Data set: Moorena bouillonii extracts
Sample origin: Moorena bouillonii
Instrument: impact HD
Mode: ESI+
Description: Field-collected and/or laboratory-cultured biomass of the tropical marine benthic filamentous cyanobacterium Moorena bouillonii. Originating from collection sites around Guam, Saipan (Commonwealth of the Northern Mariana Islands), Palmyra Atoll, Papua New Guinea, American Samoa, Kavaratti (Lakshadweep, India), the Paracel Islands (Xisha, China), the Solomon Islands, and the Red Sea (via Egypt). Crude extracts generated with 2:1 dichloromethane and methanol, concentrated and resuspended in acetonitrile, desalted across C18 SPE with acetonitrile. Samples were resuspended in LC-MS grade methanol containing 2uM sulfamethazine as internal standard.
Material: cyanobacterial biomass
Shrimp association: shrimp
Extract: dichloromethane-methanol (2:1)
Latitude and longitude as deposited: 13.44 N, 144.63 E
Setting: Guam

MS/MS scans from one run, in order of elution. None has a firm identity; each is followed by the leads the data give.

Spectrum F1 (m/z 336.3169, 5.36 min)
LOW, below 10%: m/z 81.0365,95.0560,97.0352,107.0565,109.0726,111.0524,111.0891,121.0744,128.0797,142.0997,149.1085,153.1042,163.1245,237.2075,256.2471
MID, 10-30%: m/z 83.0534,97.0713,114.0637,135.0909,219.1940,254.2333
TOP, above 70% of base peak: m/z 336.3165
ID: Unassigned.

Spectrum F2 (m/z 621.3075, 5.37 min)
LOW, below 10%: m/z 393.9640,455.9838,475.9901,533.2518,537.2754,545.2532 [C34H33N4O3+ (C3H8O2 lost)],558.0151
MID, 10-30%: m/z 477.9854
HIGH, 30-70%: m/z 536.2720,540.0039
TOP, above 70% of base peak: m/z 535.2685 [C33H35N4O3+ (C4H6O2 lost)],621.3071 [C37H41N4O5+ precursor]
ID: Tentative composition C37H41N4O5+. This ion alone may not settle the call.

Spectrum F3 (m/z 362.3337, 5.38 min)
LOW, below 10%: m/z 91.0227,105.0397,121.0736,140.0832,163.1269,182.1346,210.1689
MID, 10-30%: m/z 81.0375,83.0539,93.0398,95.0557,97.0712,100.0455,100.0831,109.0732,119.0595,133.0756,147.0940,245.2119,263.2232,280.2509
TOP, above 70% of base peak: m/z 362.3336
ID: Fragments with one fitting formula: 133.0756 C8H9N2+.

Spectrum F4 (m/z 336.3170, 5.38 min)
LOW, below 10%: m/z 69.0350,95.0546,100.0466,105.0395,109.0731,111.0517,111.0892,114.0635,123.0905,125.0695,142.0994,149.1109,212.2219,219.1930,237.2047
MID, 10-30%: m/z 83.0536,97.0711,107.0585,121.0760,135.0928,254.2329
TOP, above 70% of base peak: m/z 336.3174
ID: Fragments with one fitting formula: 121.0760 C7H9N2+.

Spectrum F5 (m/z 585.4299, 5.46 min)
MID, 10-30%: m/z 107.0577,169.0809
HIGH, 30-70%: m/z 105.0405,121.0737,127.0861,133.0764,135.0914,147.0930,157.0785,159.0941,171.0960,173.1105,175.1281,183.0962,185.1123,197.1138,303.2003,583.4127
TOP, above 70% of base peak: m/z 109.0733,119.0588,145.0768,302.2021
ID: Fragments with one fitting formula: 135.0914 C8H11N2+, 133.0764 C8H9N2+.

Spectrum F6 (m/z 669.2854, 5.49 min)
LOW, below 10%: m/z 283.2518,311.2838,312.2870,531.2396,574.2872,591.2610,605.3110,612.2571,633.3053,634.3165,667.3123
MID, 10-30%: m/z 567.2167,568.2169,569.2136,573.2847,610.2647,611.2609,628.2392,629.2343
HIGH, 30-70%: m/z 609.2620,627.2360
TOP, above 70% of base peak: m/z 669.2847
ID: Neutral losses: C3H6 to 627.2360, C2H4O2 to 609.2620.

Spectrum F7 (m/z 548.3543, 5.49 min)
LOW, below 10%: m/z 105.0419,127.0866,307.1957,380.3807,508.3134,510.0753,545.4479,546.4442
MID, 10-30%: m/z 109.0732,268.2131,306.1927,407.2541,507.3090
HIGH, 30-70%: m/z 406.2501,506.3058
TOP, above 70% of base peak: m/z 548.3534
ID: Neutral losses: C3H6 to 506.3058. Fragments with one fitting formula: 127.0866 C6H11N2O+.

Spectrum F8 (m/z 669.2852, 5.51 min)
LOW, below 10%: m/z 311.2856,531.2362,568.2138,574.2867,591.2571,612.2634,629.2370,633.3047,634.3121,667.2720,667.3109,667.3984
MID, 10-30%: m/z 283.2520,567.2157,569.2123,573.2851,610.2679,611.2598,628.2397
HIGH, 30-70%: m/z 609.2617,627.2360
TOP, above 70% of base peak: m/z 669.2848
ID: Neutral losses: C3H6 to 627.2360, C2H4O2 to 609.2617.

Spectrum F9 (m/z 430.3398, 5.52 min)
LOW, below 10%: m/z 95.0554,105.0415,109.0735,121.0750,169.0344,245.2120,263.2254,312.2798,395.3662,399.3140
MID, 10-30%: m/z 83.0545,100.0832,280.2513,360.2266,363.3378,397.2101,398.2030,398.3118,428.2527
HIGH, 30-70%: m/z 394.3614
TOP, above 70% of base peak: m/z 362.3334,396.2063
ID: Neutral losses: CH4O to 398.3118, HCl to 394.3614.

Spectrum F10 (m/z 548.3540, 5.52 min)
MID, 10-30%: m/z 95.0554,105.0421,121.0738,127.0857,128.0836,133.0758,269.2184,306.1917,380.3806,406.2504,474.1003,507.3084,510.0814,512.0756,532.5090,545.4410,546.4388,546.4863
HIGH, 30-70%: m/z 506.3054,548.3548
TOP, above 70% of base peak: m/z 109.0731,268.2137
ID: Neutral losses: C3H6 to 506.3054. Fragments with one fitting formula: 133.0758 C8H9N2+.

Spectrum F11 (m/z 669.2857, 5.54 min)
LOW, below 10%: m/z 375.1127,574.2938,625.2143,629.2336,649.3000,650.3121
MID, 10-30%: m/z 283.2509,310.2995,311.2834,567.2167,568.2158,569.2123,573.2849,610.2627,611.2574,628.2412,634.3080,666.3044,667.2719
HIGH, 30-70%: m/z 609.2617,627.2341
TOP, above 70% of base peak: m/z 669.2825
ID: Neutral losses: C2H4O2 to 609.2617.

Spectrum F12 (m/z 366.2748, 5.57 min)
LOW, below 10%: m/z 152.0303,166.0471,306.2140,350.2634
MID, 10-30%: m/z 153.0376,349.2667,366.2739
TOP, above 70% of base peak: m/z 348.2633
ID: Formula candidates: C20H36N3O3+, score 0.46. Neutral losses: H2O to 348.2633.

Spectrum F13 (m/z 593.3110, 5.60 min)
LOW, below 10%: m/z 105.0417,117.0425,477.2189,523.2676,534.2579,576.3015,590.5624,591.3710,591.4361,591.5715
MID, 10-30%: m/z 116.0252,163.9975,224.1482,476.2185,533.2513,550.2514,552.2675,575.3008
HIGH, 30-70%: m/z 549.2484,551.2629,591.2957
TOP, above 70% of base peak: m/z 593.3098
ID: Neutral losses: H2O to 575.3008, C3H6 to 551.2629.

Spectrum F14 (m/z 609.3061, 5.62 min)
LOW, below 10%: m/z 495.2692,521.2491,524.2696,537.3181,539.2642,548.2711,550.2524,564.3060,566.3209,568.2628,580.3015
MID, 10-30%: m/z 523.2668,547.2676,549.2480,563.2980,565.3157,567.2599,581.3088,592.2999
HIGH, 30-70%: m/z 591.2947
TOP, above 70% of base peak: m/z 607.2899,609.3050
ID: Neutral losses: H2O to 591.2947, CO to 581.3088, CO2 to 565.3157, CH2O2 to 563.2980.

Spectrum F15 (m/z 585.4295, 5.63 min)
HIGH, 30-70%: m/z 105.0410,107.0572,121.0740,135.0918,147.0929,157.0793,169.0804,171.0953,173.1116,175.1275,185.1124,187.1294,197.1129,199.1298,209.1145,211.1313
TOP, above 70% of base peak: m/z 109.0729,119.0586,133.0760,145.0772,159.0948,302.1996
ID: Fragments with one fitting formula: 135.0918 C8H11N2+, 133.0760 C8H9N2+.

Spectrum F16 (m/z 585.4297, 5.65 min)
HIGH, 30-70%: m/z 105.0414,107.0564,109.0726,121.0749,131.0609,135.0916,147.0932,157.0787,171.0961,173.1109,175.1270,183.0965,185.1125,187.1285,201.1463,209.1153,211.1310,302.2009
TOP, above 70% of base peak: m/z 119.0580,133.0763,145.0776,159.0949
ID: Fragments with one fitting formula: 135.0916 C8H11N2+, 133.0763 C8H9N2+, 131.0609 C8H7N2+.

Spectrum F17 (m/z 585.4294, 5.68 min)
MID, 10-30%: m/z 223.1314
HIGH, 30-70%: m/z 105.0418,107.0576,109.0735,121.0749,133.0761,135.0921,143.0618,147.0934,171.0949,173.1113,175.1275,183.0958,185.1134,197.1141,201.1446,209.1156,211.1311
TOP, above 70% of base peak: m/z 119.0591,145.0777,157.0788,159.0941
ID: Fragments with one fitting formula: 135.0921 C8H11N2+, 133.0761 C8H9N2+.

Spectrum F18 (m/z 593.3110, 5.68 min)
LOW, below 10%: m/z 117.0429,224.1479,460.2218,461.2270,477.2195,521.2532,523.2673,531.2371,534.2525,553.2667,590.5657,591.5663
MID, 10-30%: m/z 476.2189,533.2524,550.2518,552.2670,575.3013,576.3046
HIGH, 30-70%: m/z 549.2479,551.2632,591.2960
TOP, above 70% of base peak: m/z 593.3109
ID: Formula candidates: C27H49N2O10S+, score 0.25. Neutral losses: C3H6 to 551.2632.

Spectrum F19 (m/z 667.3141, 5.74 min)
LOW, below 10%: m/z 283.2509,311.2824,339.3346,465.2249 [C26H31N3O5+•],536.3069,538.2540 [C29H36N3O7+ (C9H7N lost)],625.2632
MID, 10-30%: m/z 338.3311,503.2430,504.2477,563.3010,564.3025,565.2460,581.3040,589.2800 [C36H37N4O4+ (C2H6O3 lost)],607.2866,623.3206 [C37H43N4O5+ (CO2 lost)],624.3270
HIGH, 30-70%: m/z 580.3033,649.3019 [C38H41N4O6+ (H2O lost)],650.3076
TOP, above 70% of base peak: m/z 667.3133 [C38H43N4O7+ precursor]
ID: Tentative composition C38H43N4O7+.

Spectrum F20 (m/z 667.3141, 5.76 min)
LOW, below 10%: m/z 338.3333,339.3355,465.2235,504.2457,521.2518,538.2545 [C29H36N3O7+ (C9H7N lost)],590.2855 [C33H40N3O7+ (C5H3N lost)],608.2939,621.3069 [C37H41N4O5+ (CH2O2 lost)],651.3077
MID, 10-30%: m/z 503.2419 [C31H35O6+ (C7H8N4O lost)],563.3002,564.3047,565.2443 [C33H33N4O5+ (C5H10O2 lost)],581.3060,589.2820 [C36H37N4O4+ (C2H6O3 lost)],607.2910 [C36H39N4O5+ (C2H4O2 lost)],623.3239 [C37H43N4O5+ (CO2 lost)]
HIGH, 30-70%: m/z 580.3040,650.3060
TOP, above 70% of base peak: m/z 649.3027 [C38H41N4O6+ (H2O lost)],667.3127 [C38H43N4O7+ precursor]
ID: Tentative composition C38H43N4O7+.

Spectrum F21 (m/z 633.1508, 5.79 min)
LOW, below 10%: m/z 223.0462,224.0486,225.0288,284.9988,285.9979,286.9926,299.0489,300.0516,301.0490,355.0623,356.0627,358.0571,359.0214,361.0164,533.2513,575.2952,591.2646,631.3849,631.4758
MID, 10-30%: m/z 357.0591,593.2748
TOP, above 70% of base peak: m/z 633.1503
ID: No annotation.

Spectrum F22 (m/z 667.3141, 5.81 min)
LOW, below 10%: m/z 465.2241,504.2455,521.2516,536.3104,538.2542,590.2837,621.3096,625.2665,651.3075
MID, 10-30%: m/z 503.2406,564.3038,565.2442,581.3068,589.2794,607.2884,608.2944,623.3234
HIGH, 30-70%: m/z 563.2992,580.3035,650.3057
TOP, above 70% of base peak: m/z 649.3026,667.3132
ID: Tentative composition C38H43N4O7+.
